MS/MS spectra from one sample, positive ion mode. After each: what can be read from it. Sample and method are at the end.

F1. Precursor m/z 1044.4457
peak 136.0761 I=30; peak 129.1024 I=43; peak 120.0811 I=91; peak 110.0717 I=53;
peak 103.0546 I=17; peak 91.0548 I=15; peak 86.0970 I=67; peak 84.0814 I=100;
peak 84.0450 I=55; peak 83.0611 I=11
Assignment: Low-mass fragments fit 136.0761 C8H10NO+, 120.0811 C8H10N+, 110.0717 C5H8N3+, 103.0546 C8H7+, 91.0548 C7H7+, 86.0970 C5H12N+, 84.0814 C5H10N+, 84.0450 C4H6NO+, 83.0611 C4H7N2+. Possible markers: 136.0761 (tyrosine immonium), 120.0811 (phenylalanine immonium), 110.0717 (histidine immonium). No formula scored well. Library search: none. tR 6.0 min.

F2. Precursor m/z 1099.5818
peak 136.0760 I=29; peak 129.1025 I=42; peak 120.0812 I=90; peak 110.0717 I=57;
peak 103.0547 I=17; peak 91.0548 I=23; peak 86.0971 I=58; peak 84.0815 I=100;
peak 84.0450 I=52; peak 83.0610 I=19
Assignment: Low-mass fragments fit 136.0760 C8H10NO+, 129.1025 C6H13N2O+, 120.0812 C8H10N+, 110.0717 C5H8N3+, 103.0547 C8H7+, 91.0548 C7H7+, 86.0971 C5H12N+, 84.0815 C5H10N+, 84.0450 C4H6NO+, 83.0610 C4H7N2+. Possible markers: 136.0760 (tyrosine immonium), 120.0812 (phenylalanine immonium), 110.0717 (histidine immonium). No formula scored well. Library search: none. tR 5.9 min.

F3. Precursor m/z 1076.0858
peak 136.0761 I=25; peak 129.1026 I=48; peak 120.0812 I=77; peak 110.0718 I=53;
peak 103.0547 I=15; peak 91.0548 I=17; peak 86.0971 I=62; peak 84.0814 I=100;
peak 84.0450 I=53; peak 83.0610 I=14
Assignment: Low-mass fragments fit 136.0761 C8H10NO+, 129.1026 C6H13N2O+, 120.0812 C8H10N+, 110.0718 C5H8N3+, 103.0547 C8H7+, 91.0548 C7H7+, 86.0971 C5H12N+, 84.0814 C5H10N+, 84.0450 C4H6NO+, 83.0610 C4H7N2+. Possible markers: 136.0761 (tyrosine immonium), 120.0812 (phenylalanine immonium), 110.0718 (histidine immonium). No formula scored well. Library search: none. tR 5.9 min.

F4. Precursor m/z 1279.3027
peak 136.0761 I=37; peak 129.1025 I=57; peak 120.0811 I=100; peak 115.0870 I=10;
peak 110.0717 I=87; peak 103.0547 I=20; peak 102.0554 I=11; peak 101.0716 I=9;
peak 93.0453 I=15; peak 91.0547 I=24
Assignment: Low-mass fragments fit 136.0761 C8H10NO+, 129.1025 C6H13N2O+, 120.0811 C8H10N+, 115.0870 C5H11N2O+, 110.0717 C5H8N3+, 103.0547 C8H7+, 102.0554 C4H8NO2+, 101.0716 C4H9N2O+, 93.0453 C5H5N2+, 91.0547 C7H7+. Possible markers: 136.0761 (tyrosine immonium), 120.0811 (phenylalanine immonium), 110.0717 (histidine immonium). No formula scored well. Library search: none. tR 6.0 min.

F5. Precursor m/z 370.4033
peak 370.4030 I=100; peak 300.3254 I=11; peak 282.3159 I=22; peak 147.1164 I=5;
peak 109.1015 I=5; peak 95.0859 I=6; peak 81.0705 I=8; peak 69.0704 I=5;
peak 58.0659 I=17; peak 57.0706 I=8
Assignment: Low-mass fragments fit 109.1015 C8H13+, 95.0859 C7H11+, 81.0705 C6H9+, 69.0704 C5H9+, 58.0659 C3H8N+, 57.0706 C4H9+. No formula scored well. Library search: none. tR 4.9 min.

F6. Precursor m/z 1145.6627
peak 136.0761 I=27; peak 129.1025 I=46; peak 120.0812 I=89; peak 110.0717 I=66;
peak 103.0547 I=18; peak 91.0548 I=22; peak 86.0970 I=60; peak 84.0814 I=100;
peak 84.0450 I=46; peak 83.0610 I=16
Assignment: Low-mass fragments fit 136.0761 C8H10NO+, 129.1025 C6H13N2O+, 120.0812 C8H10N+, 110.0717 C5H8N3+, 103.0547 C8H7+, 91.0548 C7H7+, 86.0970 C5H12N+, 84.0814 C5H10N+, 84.0450 C4H6NO+, 83.0610 C4H7N2+. Possible markers: 136.0761 (tyrosine immonium), 120.0812 (phenylalanine immonium), 110.0717 (histidine immonium). No formula scored well. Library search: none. tR 5.9 min.

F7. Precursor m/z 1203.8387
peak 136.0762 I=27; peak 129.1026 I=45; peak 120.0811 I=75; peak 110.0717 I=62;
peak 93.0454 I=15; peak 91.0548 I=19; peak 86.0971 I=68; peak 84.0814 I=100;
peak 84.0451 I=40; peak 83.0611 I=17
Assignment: Low-mass fragments fit 136.0762 C8H10NO+, 129.1026 C6H13N2O+, 120.0811 C8H10N+, 110.0717 C5H8N3+, 93.0454 C5H5N2+, 91.0548 C7H7+, 86.0971 C5H12N+, 84.0814 C5H10N+, 84.0451 C4H6NO+, 83.0611 C4H7N2+. Possible markers: 136.0762 (tyrosine immonium), 120.0811 (phenylalanine immonium), 110.0717 (histidine immonium). No formula scored well. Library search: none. tR 6.1 min.

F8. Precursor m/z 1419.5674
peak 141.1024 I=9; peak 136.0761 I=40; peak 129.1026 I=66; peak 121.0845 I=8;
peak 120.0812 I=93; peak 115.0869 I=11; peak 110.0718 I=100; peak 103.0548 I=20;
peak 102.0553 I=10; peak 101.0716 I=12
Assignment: Low-mass fragments fit 136.0761 C8H10NO+, 129.1026 C6H13N2O+, 120.0812 C8H10N+, 115.0869 C5H11N2O+, 110.0718 C5H8N3+, 103.0548 C8H7+, 102.0553 C4H8NO2+, 101.0716 C4H9N2O+. Possible markers: 136.0761 (tyrosine immonium), 120.0812 (phenylalanine immonium), 110.0718 (histidine immonium). No formula scored well. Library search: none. tR 5.9 min.

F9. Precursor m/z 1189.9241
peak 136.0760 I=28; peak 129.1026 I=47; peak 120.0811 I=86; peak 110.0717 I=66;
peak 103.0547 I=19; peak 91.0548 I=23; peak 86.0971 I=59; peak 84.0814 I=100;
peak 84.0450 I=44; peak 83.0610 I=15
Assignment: Low-mass fragments fit 136.0760 C8H10NO+, 129.1026 C6H13N2O+, 120.0811 C8H10N+, 110.0717 C5H8N3+, 103.0547 C8H7+, 91.0548 C7H7+, 86.0971 C5H12N+, 84.0814 C5H10N+, 84.0450 C4H6NO+, 83.0610 C4H7N2+. Possible markers: 136.0760 (tyrosine immonium), 120.0811 (phenylalanine immonium), 110.0717 (histidine immonium). No formula scored well. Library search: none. tR 5.9 min.

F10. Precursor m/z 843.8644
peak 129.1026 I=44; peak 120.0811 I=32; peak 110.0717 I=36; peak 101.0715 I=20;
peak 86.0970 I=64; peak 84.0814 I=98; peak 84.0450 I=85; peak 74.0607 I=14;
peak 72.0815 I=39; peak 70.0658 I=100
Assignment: Low-mass fragments fit 129.1026 C6H13N2O+, 120.0811 C8H10N+, 110.0717 C5H8N3+, 101.0715 C4H9N2O+, 86.0970 C5H12N+, 84.0814 C5H10N+, 84.0450 C4H6NO+, 74.0607 C3H8NO+, 72.0815 C4H10N+, 70.0658 C4H8N+. Possible markers: 120.0811 (phenylalanine immonium), 110.0717 (histidine immonium), 84.0814 (lysine or pipecolate immonium). No formula scored well. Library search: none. tR 2.6 min.

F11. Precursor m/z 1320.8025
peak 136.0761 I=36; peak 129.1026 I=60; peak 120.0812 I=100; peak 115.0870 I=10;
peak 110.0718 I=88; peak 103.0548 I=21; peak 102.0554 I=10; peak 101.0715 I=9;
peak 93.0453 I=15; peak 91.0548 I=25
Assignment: Low-mass fragments fit 136.0761 C8H10NO+, 129.1026 C6H13N2O+, 120.0812 C8H10N+, 115.0870 C5H11N2O+, 110.0718 C5H8N3+, 103.0548 C8H7+, 102.0554 C4H8NO2+, 101.0715 C4H9N2O+, 93.0453 C5H5N2+, 91.0548 C7H7+. Possible markers: 136.0761 (tyrosine immonium), 120.0812 (phenylalanine immonium), 110.0718 (histidine immonium). No formula scored well. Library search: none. tR 6.0 min.

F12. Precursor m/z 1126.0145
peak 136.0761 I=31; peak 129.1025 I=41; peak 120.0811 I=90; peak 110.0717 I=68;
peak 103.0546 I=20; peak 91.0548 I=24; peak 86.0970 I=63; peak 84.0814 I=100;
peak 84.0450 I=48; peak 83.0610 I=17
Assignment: Low-mass fragments fit 136.0761 C8H10NO+, 129.1025 C6H13N2O+, 120.0811 C8H10N+, 110.0717 C5H8N3+, 103.0546 C8H7+, 91.0548 C7H7+, 86.0970 C5H12N+, 84.0814 C5H10N+, 84.0450 C4H6NO+, 83.0610 C4H7N2+. Possible markers: 136.0761 (tyrosine immonium), 120.0811 (phenylalanine immonium), 110.0717 (histidine immonium). No formula scored well. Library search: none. tR 6.0 min.

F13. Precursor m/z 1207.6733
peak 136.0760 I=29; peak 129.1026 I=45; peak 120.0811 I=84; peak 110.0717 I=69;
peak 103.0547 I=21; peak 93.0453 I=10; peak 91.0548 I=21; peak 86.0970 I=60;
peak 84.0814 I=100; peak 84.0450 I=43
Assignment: Low-mass fragments fit 136.0760 C8H10NO+, 129.1026 C6H13N2O+, 120.0811 C8H10N+, 110.0717 C5H8N3+, 103.0547 C8H7+, 93.0453 C5H5N2+, 91.0548 C7H7+, 86.0970 C5H12N+, 84.0814 C5H10N+, 84.0450 C4H6NO+. Possible markers: 136.0760 (tyrosine immonium), 120.0811 (phenylalanine immonium), 110.0717 (histidine immonium). No formula scored well. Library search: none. tR 6.0 min.

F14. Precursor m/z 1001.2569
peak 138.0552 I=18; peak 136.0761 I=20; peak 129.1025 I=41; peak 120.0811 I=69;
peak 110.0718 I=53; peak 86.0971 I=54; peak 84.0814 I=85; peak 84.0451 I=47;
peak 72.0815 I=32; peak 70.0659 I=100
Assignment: Low-mass fragments fit 136.0761 C8H10NO+, 120.0811 C8H10N+, 110.0718 C5H8N3+, 86.0971 C5H12N+, 84.0814 C5H10N+, 84.0451 C4H6NO+, 72.0815 C4H10N+, 70.0659 C4H8N+. Possible markers: 136.0761 (tyrosine immonium), 120.0811 (phenylalanine immonium), 110.0718 (histidine immonium). No formula scored well. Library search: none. tR 5.9 min.

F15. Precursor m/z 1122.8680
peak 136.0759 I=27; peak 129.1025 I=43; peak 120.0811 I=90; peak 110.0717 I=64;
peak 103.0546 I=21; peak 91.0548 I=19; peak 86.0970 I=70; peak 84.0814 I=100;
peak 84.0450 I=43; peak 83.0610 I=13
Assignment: Low-mass fragments fit 120.0811 C8H10N+, 110.0717 C5H8N3+, 103.0546 C8H7+, 91.0548 C7H7+, 86.0970 C5H12N+, 84.0814 C5H10N+, 84.0450 C4H6NO+, 83.0610 C4H7N2+. Possible markers: 120.0811 (phenylalanine immonium), 110.0717 (histidine immonium), 91.0548 (benzyl or tropylium). No formula scored well. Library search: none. tR 6.0 min.

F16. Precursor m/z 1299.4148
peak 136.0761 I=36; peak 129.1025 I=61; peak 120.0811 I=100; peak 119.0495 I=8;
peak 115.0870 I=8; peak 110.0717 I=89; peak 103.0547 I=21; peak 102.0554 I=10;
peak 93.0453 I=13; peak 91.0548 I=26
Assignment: Low-mass fragments fit 136.0761 C8H10NO+, 129.1025 C6H13N2O+, 120.0811 C8H10N+, 115.0870 C5H11N2O+, 110.0717 C5H8N3+, 103.0547 C8H7+, 102.0554 C4H8NO2+, 93.0453 C5H5N2+, 91.0548 C7H7+. Possible markers: 136.0761 (tyrosine immonium), 120.0811 (phenylalanine immonium), 110.0717 (histidine immonium). No formula scored well. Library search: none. tR 2.6 min.

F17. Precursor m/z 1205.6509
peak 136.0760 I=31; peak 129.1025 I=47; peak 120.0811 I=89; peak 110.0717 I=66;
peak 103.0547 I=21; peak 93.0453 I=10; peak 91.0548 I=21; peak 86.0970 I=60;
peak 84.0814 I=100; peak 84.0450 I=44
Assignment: Low-mass fragments fit 136.0760 C8H10NO+, 120.0811 C8H10N+, 110.0717 C5H8N3+, 103.0547 C8H7+, 93.0453 C5H5N2+, 91.0548 C7H7+, 86.0970 C5H12N+, 84.0814 C5H10N+, 84.0450 C4H6NO+. Possible markers: 136.0760 (tyrosine immonium), 120.0811 (phenylalanine immonium), 110.0717 (histidine immonium). No formula scored well. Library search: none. tR 5.9 min.

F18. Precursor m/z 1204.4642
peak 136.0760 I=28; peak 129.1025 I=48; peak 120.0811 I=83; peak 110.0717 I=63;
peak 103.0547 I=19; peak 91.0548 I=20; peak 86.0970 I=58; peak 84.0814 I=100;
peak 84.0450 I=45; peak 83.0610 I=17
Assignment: Low-mass fragments fit 136.0760 C8H10NO+, 129.1025 C6H13N2O+, 120.0811 C8H10N+, 110.0717 C5H8N3+, 103.0547 C8H7+, 91.0548 C7H7+, 86.0970 C5H12N+, 84.0814 C5H10N+, 84.0450 C4H6NO+, 83.0610 C4H7N2+. Possible markers: 136.0760 (tyrosine immonium), 120.0811 (phenylalanine immonium), 110.0717 (histidine immonium). No formula scored well. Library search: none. tR 2.6 min.

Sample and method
Organism: Mus musculus
Mass spectrometer: Q Exactive Plus
Method: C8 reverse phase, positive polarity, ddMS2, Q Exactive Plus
Latitude and longitude as deposited: 35.19 N, 97.44 W
Treatment: uninfected control
Extract: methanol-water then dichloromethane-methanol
Material: plasma
Health: healthy
Data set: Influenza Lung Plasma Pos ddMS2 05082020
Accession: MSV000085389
